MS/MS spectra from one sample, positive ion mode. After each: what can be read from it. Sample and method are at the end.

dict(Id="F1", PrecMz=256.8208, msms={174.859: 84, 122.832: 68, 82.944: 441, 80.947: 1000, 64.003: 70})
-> Likely inorganic or metal-containing ion. Confidence 0.80. Observed at 16.3 min.

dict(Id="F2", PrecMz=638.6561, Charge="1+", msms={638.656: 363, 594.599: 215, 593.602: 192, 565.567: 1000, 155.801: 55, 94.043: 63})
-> Likely inorganic or metal-containing ion. Confidence 0.80. Observed at 16.4 min.

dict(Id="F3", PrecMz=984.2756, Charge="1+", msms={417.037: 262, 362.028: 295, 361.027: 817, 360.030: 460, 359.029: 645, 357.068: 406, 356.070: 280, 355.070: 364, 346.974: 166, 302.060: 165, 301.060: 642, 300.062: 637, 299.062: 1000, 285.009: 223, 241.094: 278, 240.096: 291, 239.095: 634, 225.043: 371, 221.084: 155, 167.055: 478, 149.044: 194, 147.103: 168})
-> Small ions: 149.044 C5H9O5+. Formula: undetermined. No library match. Observed at 16.3 min.

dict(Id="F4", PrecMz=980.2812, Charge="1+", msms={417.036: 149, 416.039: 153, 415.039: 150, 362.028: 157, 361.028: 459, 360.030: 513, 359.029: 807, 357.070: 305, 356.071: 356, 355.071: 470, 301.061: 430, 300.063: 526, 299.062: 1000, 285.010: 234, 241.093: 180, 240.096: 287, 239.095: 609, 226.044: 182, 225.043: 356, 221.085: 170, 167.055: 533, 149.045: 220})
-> Likely siloxane background ion. Confidence 0.95. Observed at 16.3 min.

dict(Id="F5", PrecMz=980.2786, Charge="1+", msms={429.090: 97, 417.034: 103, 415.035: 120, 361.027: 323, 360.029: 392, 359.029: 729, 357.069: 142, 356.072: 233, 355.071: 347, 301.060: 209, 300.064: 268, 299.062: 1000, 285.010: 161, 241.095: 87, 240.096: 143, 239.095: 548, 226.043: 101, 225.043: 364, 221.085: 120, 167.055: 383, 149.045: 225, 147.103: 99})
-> Likely siloxane background ion. Confidence 0.95. Observed at 16.4 min.

dict(Id="F6", PrecMz=537.5355, Charge="1+", msms={299.306: 482, 282.280: (1000, "C18H36NO+"), 282.244: 48, 281.296: (357, "C18H37N2+"), 80.947: 31})
-> Likely N-[2-(hexadecanoylamino)ethyl]hexadecanamide, CCCCCCCCCCCCCCCC(=O)NCCNC(=O)CCCCCCCCCCCCCCC or a close isomer (C34H68N2O2, [M+H]+). Likely class: Fatty Acyls. Confidence 0.72. Observed at 16.4 min.
Ranked candidates for C34H68N2O2 [M+H]+: N-[2-(hexadecanoylamino)ethyl]hexadecanamide, CCCCCCCCCCCCCCCC(=O)NCCNC(=O)CCCCCCCCCCCCCCC, p=0.72; 2-hexyl-N-[2-(2-hexyldecanoylamino)ethyl]decanamide, CCCCCCCCC(CCCCCC)C(=O)NCCNC(=O)C(CCCCCC)CCCCCCCC, p=0.04; something else, p=0.24

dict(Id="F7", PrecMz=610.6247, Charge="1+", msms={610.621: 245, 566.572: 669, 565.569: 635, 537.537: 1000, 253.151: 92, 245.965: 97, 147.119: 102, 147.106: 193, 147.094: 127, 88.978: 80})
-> Likely inorganic or metal-containing ion. Confidence 0.80. Observed at 16.2 min.

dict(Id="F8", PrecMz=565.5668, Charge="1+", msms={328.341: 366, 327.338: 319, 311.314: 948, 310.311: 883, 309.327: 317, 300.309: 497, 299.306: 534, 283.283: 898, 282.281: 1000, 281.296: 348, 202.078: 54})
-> The ion is C36H73N2O2+. Observed at 16.3 min.

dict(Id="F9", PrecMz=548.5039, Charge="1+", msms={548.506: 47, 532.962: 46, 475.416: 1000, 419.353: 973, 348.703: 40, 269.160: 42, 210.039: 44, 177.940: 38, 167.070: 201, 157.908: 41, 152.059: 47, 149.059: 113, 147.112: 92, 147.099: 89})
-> The ion is C35H66NO3+. Observed at 16.2 min.

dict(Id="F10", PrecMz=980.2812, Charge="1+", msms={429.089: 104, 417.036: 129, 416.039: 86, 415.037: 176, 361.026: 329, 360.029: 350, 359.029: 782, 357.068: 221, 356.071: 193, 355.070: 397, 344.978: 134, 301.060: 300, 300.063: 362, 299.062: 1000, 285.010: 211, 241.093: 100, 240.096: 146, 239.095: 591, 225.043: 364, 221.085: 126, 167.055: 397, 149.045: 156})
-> Likely siloxane background ion. This scan alone may not settle the call. Confidence 0.93. Observed at 16.3 min.

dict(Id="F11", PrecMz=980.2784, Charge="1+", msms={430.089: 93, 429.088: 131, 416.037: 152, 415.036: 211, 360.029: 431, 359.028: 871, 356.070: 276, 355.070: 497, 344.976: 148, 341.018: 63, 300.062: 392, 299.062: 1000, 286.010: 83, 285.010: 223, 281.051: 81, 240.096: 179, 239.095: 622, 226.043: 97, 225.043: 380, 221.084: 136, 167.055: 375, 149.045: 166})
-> Likely siloxane background ion. Confidence 0.95. Observed at 16.3 min.

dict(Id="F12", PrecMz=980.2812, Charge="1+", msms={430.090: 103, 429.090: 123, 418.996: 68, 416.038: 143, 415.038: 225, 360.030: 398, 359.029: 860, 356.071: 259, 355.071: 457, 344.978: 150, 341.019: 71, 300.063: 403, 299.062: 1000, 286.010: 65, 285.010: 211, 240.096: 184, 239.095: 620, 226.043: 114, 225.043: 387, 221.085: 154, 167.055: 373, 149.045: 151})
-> Likely siloxane background ion. Confidence 0.95. Observed at 16.3 min.

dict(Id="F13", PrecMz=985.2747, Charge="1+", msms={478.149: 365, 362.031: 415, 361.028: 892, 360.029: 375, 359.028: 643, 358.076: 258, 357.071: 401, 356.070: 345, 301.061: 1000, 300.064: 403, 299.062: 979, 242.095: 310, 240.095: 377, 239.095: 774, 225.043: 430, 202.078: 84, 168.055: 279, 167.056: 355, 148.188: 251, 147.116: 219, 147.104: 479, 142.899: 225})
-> Small ions: 168.055 C10H6N3+, 167.056 C6H7N4O2+. Formula: undetermined. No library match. Observed at 16.3 min.

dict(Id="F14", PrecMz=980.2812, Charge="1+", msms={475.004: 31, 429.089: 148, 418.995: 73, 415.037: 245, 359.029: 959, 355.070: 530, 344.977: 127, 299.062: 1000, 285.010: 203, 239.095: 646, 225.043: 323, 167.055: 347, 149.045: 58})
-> Likely siloxane background ion. Confidence 0.95. Observed at 16.3 min.

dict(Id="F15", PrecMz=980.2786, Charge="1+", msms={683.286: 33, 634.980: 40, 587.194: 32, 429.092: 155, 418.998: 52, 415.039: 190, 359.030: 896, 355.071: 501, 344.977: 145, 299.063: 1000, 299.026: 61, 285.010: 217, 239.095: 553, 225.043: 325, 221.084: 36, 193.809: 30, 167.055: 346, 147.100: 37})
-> Likely siloxane background ion. Confidence 0.95. Observed at 16.4 min.

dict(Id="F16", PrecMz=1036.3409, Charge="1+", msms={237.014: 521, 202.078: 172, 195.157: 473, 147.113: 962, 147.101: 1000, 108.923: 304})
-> Small ions: 147.113 C6H15N2O2+, 147.101 C7H15O3+. Formula: undetermined. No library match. Observed at 16.3 min.

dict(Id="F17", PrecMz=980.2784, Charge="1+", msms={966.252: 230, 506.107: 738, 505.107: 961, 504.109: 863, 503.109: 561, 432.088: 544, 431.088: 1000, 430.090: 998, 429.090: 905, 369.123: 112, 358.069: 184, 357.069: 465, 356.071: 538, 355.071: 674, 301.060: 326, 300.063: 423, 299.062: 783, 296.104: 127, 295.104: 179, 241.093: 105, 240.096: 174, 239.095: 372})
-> Likely siloxane background ion. This scan alone may not settle the call. Confidence 0.93. Observed at 16.3 min.

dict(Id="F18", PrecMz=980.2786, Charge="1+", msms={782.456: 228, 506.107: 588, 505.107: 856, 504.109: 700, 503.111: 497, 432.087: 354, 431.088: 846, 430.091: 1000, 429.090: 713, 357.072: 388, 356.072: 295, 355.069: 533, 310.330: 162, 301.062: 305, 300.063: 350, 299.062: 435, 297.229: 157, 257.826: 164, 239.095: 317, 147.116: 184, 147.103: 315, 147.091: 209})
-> Likely siloxane background ion. This scan alone may not settle the call. Confidence 0.93. Observed at 16.4 min.

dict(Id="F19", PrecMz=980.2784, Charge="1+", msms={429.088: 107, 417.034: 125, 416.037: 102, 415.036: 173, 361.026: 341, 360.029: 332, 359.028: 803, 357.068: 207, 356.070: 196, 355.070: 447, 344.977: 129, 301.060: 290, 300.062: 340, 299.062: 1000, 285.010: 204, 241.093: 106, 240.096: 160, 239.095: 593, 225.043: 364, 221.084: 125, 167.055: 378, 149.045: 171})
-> Likely siloxane background ion. This scan alone may not settle the call. Confidence 0.93. Observed at 16.3 min.

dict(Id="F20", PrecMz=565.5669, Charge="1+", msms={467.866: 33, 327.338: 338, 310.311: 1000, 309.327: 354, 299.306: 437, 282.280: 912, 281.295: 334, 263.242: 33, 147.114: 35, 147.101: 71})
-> The ion is C36H73N2O2+. Observed at 16.4 min.

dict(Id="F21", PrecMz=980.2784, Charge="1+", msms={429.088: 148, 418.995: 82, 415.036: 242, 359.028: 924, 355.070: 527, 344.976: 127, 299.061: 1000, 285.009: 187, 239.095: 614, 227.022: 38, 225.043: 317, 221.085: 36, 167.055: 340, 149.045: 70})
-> Likely siloxane background ion. Confidence 0.95. Observed at 16.3 min.

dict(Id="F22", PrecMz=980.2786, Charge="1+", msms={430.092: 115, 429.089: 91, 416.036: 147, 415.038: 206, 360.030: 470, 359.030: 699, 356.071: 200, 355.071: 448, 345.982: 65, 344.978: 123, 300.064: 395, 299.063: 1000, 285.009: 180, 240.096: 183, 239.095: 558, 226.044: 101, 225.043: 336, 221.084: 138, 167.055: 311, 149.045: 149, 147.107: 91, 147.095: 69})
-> Likely siloxane background ion. Confidence 0.95. Observed at 16.4 min.

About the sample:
Acquired on: Orbitrap ID-X
Run type: pooled QC
Method: reverse phase, positive mode, MS/MS without DDA, Orbitrap ID-X
Study: Komagataella phaffii lipids RP IDX
